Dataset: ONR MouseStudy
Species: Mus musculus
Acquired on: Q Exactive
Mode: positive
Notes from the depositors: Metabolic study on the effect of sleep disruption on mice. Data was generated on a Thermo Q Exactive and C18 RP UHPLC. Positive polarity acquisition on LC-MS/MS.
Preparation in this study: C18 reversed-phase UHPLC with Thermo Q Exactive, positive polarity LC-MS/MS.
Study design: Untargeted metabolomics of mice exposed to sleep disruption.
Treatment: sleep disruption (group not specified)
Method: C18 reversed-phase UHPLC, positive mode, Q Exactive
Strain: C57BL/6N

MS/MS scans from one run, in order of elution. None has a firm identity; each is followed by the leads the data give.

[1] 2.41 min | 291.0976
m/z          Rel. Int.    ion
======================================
245.0921     1.00         C13H13N2O3+ loss of CH2O2
130.0652     0.81         C9H8N+
159.0918     0.72         C10H11N2+
227.0817     0.63         C13H11N2O2+ loss of CH2O2 + H2O
188.0707     0.50         C11H10NO2+
185.0706     0.30         C11H9N2O+
170.0602     0.22         C11H8NO+
184.0759     0.21         C12H10NO+
201.1023     0.20         C12H13N2O+ loss of C2H2O4
246.0956     0.16
146.0602     0.13         C9H8NO+
273.0866     0.11         C14H13N2O4+ loss of H2O
228.0847     0.11
200.0703     0.09         C12H10NO2+ loss of C2H5NO3
132.0809     0.08         C9H10N+
84.0810      0.08         C5H10N+
189.0742     0.08
131.0688     0.08
Tentatively Malonyltryptophan, O=C(O)CC(=O)NC(Cc1c[nH]c2ccccc12)C(=O)O (C14H14N2O5, [M+H]+).
Candidates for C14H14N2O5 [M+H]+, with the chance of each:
- 67% Malonyltryptophan, O=C(O)CC(=O)NC(Cc1c[nH]c2ccccc12)C(=O)O
- 33% not listed

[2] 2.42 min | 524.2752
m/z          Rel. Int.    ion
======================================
524.2731     1.00         precursor
253.1549     0.24
70.0655      0.20         C4H8N+
72.0811      0.18         C4H10N+
86.0966      0.16         C5H12N+
236.1281     0.15         C13H18NO3+
116.0705     0.10         C5H10NO2+
156.0766     0.09         C6H10N3O2+
110.0710     0.08         C5H8N3+
84.0808      0.08         C5H10N+
120.0807     0.07         C8H10N+
123.0432     0.05
140.0685     0.03         C5H11NNaO2+
129.1026     0.03         C6H13N2O+
137.0597     0.02         C8H9O2+
87.0998      0.02
213.1229     0.02         C10H17N2O3+
165.0548     0.02         C9H9O3+
C27H39N3NaO6+; most likely C27H39N3O6 as [M+Na]+. No structure assigned. This ion alone may not settle the call.

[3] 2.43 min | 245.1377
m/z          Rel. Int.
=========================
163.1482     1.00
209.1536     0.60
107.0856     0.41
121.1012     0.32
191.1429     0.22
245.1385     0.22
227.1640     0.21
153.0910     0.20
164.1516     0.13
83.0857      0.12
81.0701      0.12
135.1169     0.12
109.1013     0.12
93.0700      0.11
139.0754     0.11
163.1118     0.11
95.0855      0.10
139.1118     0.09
C12H21O5+; most likely C12H20O5 as [M+H]+. No structure assigned.

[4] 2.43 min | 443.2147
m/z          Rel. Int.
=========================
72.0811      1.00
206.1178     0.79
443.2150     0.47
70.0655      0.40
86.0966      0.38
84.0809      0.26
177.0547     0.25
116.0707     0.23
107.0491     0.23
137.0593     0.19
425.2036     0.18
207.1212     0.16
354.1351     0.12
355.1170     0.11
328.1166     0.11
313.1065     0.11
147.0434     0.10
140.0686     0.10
Mass differences fit H2O to 425.2036. Small ions: 116.0707 C5H10NO2+, 86.0966 C5H12N+, 84.0809 C5H10N+, 72.0811 C4H10N+, 70.0655 C4H8N+. Commonly read as 86.0966 (leucine or isoleucine immonium), 84.0809 (lysine or pipecolate immonium), 70.0655 (proline immonium), though other structures fit.

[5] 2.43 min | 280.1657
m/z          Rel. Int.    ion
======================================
235.1076     1.00         C12H15N2O3+ loss of C2H7N
245.1370     0.35
72.0812      0.32         C4H10N+
84.0809      0.28         C5H10N+
120.0805     0.23         C8H10N+
217.0973     0.22         C12H13N2O2+ loss of C2H9NO
81.0700      0.14         C6H9+
180.1013     0.14         C10H14NO2+
121.1011     0.13
236.1109     0.12
227.1279     0.12         C10H17N3O3+•
107.0492     0.12         C7H7O+
95.0855      0.12         C7H11+
135.1167     0.11         C10H15+
191.0821     0.11         C10H11N2O2+ loss of C4H11NO
70.0656      0.10         C4H8N+
263.1242     0.10
139.1113     0.07         C9H15O+
Tentative composition C14H22N3O3+. A better scan would help confirm this.

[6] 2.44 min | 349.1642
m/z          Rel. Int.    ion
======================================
149.0599     1.00         C9H9O2+
195.1016     0.41         C11H15O3+
177.0912     0.20         C11H13O2+
151.0754     0.13         C9H11O2+
150.0633     0.11
223.1696     0.11         C14H23O2+
281.2220     0.09
203.1064     0.08         C13H15O2+
70.0655      0.07
285.1124     0.07
86.0965      0.07
84.0809      0.06
107.0857     0.06         C8H11+
205.1587     0.06         C14H21O+
115.0389     0.05         C5H7O3+
157.1336     0.05
196.1049     0.05
145.0647     0.05         C10H9O+
Tentative composition C17H26NaO6+. This ion alone may not settle the call.

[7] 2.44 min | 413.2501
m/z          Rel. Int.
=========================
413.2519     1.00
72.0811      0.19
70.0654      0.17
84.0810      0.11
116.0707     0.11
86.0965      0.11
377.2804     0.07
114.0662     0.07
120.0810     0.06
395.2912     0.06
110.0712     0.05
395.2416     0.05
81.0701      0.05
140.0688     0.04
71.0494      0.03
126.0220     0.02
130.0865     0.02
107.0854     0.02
Mass differences fit H2O to 395.2416. Small ions: 120.0810 C8H10N+, 116.0707 C5H10NO2+, 107.0854 C8H11+, 86.0965 C5H12N+, 84.0810 C5H10N+, 81.0701 C6H9+, 72.0811 C4H10N+, 70.0654 C4H8N+. Commonly read as 120.0810 (phenylalanine immonium), 86.0965 (leucine or isoleucine immonium), 84.0810 (lysine or pipecolate immonium), though other structures fit.

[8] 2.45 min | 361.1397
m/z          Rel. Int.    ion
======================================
284.0907     1.00         C16H14NO4+ loss of C2H7NO2
326.1020     0.81         C18H16NO5+ loss of H2O + NH3
256.0967     0.75         C15H14NO3+
258.1122     0.53         C15H16NO3+
308.0912     0.47         C18H14NO4+ loss of 2 H2O + NH3
301.1183     0.39         C16H17N2O4+ loss of C2H4O2
212.1072     0.31         C14H14NO+
203.0484     0.29
283.1074     0.26         C16H15N2O3+ loss of C2H6O3
298.1070     0.24         C17H16NO4+ loss of CH5NO2
327.1054     0.21
285.0946     0.18
259.1135     0.17
131.0491     0.15         C9H7O+
86.0965      0.15         C5H12N+
257.1004     0.12
309.0938     0.10
70.0654      0.10         C4H8N+
Tentative composition C18H21N2O6+. This spectrum alone may not be enough to confirm it.
